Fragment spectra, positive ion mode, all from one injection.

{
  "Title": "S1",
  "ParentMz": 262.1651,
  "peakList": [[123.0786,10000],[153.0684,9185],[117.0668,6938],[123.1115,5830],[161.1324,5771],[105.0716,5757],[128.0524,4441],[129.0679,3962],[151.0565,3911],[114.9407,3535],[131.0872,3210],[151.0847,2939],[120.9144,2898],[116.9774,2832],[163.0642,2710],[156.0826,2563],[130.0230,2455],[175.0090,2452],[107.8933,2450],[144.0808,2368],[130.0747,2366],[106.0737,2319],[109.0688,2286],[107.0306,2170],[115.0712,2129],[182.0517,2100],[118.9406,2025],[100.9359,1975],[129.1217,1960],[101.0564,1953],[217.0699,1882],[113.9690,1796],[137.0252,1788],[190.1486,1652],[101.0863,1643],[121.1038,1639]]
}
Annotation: Not annotated. Eluted at 1849 s.

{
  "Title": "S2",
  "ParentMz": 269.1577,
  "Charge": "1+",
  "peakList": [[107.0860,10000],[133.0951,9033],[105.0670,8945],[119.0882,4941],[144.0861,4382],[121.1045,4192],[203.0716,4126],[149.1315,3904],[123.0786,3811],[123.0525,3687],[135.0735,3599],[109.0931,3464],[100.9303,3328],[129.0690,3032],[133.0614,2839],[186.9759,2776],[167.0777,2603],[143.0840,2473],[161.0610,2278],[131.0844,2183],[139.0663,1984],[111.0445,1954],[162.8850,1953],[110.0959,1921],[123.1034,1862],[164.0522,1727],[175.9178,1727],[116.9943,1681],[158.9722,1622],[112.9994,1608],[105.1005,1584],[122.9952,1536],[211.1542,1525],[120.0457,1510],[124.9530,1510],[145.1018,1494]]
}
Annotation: Tentative composition C15H25O2S+. Much of the strong signal is not assigned to this ion. Eluted at 1857 s.

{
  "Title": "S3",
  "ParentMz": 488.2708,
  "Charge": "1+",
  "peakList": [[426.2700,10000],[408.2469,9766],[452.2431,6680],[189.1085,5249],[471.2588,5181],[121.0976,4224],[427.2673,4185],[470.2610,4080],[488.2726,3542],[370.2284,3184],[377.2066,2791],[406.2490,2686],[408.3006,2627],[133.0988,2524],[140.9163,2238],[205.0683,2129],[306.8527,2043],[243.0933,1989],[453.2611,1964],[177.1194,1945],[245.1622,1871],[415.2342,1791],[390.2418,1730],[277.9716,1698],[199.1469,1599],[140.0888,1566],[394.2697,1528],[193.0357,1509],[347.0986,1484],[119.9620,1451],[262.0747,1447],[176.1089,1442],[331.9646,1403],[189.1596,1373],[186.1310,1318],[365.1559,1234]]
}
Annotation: Losses from the precursor: H2O to 470.2610. Eluted at 1858 s.

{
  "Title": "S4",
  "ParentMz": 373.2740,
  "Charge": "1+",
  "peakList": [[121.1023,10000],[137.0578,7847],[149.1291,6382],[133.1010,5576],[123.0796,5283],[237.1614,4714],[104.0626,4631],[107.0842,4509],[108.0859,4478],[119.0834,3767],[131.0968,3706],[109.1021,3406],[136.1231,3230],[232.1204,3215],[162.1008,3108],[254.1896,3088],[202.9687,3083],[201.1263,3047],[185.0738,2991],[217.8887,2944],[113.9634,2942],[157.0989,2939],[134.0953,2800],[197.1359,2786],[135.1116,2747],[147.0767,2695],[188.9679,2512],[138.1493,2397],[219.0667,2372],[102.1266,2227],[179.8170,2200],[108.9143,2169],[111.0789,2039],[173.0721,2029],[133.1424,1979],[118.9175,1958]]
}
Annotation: Tentative composition C24H37O3+. Much of the strong signal is not assigned to this ion. Eluted at 1862 s.

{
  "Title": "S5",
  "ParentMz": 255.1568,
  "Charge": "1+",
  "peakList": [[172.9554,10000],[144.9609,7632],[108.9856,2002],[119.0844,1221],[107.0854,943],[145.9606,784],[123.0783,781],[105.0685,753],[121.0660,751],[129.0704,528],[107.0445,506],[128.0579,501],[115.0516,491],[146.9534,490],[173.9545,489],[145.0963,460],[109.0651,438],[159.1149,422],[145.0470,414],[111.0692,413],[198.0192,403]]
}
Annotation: Unassigned. Eluted at 1867 s.

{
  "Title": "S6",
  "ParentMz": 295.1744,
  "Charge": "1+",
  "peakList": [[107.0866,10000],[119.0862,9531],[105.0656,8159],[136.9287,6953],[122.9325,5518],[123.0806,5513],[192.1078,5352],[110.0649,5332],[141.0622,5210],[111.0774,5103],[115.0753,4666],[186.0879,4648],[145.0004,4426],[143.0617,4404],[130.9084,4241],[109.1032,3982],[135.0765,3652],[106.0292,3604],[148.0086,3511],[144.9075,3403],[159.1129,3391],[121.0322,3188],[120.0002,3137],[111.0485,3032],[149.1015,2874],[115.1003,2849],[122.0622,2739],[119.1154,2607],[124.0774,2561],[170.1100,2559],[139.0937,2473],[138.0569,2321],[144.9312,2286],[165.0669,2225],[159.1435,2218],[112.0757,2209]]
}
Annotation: Small ions: 119.0862 C9H11+, 107.0866 C8H11+, 105.0656 C3H9N2O2+. Eluted at 1870 s.

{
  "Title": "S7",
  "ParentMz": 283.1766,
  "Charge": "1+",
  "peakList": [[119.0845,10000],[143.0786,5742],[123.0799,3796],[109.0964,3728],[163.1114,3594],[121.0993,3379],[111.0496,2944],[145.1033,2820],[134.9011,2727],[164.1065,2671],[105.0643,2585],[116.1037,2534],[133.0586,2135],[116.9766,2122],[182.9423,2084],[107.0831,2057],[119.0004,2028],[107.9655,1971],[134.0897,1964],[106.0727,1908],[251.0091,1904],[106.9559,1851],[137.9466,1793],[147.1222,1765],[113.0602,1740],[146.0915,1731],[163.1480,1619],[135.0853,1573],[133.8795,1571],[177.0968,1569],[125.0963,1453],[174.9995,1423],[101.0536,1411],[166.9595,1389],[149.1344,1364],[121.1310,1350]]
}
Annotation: Small ions: 163.1480 C12H19+, 146.0915 C5H12N3O2+. Eluted at 1893 s.

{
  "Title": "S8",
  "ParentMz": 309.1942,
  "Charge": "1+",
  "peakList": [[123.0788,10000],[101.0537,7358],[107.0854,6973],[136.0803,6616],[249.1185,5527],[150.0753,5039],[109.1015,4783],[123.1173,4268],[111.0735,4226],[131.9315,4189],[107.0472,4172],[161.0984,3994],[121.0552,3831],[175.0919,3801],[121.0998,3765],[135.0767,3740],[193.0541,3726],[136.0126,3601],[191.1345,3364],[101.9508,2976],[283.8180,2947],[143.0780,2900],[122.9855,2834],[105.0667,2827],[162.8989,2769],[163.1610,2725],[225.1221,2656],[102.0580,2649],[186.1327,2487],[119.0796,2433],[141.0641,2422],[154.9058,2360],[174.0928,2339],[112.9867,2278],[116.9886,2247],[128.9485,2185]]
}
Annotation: Small ions: 123.1173 C9H15+, 109.1015 C8H13+, 107.0854 C8H11+. Eluted at 1898 s.

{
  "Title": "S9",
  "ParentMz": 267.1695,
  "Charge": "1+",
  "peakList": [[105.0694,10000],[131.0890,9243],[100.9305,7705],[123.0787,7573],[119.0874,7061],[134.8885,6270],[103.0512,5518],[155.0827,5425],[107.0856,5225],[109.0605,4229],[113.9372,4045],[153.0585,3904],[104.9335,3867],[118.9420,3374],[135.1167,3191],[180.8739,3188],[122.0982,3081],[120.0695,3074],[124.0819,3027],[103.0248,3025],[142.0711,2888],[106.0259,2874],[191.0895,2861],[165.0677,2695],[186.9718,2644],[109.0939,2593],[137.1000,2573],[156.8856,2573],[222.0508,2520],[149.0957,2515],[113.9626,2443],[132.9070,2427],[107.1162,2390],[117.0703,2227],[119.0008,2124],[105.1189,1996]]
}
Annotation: Small ions: 135.1167 C10H15+, 117.0703 C9H9+, 107.0856 C8H11+, 105.0694 C8H9+. Eluted at 1913 s.

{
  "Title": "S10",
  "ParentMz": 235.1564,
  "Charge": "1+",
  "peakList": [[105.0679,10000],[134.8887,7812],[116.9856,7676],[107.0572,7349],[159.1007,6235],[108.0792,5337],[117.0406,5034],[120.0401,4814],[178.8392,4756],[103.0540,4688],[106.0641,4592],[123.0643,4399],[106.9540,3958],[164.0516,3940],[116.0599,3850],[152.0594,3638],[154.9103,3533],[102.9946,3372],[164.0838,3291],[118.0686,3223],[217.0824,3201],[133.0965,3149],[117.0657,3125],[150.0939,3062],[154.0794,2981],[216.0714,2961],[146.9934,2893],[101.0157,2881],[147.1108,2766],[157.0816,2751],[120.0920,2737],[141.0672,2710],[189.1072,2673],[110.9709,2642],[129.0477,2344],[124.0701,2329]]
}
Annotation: Not annotated. Eluted at 1921 s.

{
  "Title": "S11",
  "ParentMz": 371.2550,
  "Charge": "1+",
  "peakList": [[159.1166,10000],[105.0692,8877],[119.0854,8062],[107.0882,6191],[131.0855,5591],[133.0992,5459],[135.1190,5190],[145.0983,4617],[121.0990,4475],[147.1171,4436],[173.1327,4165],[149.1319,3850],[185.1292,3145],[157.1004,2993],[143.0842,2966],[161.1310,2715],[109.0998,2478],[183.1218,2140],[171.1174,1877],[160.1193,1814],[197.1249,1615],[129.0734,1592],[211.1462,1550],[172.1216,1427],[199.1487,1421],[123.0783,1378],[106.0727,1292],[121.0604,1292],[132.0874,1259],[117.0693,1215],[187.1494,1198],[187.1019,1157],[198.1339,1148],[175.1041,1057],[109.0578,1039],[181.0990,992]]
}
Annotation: Small ions: 173.1327 C13H17+, 171.1174 C13H15+, 159.1166 C12H15+, 149.1319 C11H17+, 147.1171 C11H15+, 131.0855 C10H11+, 119.0854 C9H11+, 117.0693 C9H9+, 105.0692 C8H9+. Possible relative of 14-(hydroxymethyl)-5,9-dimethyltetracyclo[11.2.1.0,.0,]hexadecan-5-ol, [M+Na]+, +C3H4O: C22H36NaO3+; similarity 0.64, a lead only. Eluted at 1927 s.

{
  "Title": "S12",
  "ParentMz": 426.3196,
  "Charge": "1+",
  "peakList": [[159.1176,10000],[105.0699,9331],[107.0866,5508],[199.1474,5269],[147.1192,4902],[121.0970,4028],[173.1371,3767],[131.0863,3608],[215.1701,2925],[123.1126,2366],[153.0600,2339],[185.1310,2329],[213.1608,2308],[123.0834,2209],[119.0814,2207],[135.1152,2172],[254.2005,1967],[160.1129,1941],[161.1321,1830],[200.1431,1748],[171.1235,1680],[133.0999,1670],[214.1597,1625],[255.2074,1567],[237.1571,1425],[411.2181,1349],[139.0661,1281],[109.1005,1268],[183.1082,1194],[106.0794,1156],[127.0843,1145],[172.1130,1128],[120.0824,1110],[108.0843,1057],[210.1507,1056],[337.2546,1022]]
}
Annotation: Composition C24H44NO5+; not identified further. A better scan would help confirm this. Eluted at 1928 s.

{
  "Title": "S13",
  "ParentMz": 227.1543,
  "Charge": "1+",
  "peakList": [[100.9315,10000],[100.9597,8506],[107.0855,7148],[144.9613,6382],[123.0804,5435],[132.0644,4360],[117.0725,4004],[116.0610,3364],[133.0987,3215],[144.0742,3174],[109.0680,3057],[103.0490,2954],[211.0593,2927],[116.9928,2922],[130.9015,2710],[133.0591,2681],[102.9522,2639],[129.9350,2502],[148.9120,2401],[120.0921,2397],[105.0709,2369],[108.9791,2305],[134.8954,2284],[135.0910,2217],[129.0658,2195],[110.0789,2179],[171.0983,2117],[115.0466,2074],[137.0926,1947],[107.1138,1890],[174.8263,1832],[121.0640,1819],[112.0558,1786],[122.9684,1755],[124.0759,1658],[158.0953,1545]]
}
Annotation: Small ions: 107.0855 C8H11+, 105.0709 C8H9+. Eluted at 1933 s.

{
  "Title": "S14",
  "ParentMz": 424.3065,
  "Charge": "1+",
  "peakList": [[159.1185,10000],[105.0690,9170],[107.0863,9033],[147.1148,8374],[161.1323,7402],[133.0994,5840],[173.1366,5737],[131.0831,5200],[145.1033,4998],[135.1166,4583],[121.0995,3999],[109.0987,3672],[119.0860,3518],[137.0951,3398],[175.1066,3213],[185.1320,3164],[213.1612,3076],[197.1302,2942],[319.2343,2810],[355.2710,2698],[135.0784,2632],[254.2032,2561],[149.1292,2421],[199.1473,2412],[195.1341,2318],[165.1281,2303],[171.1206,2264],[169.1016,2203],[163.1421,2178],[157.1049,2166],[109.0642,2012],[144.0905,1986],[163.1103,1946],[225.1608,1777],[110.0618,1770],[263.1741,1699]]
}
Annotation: Composition C24H42NO5+; not identified further. Much of the strong signal is not assigned to this ion. Eluted at 1939 s.

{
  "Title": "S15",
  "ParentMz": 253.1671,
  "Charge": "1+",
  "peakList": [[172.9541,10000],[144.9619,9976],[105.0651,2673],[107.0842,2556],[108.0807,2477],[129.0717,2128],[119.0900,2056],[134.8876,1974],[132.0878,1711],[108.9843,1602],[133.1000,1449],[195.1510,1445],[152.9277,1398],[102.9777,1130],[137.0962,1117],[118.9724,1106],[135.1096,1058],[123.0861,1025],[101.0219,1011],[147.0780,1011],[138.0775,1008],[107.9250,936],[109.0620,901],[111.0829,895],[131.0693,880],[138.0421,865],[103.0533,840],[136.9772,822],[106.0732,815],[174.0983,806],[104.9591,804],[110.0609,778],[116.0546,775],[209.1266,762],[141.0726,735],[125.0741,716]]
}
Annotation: Small ions: 110.0609 C6H8NO+, 108.0807 C7H10N+, 105.0651 C3H9N2O2+. Eluted at 1940 s.

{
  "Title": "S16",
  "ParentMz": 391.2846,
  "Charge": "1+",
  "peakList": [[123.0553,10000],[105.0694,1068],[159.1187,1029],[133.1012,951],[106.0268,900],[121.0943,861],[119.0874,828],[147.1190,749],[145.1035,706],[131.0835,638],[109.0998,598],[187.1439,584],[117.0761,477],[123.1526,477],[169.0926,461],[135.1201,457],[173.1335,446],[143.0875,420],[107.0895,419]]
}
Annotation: C24H39O4+; most likely C24H38O4 as [M+H]+. No structure assigned. Much of the strong signal is not assigned to this ion. Eluted at 1949 s.

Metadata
Listed for the study as a whole: rat, mouse
Mass spectrometer: 6530 QTOF/MS
Preparation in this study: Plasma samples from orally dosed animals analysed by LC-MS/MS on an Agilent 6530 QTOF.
Material: plasma
Time: 2 h
Title: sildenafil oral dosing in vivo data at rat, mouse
Keywords: sildenafil, in vivo, oral dosing, rat, mouse
MassIVE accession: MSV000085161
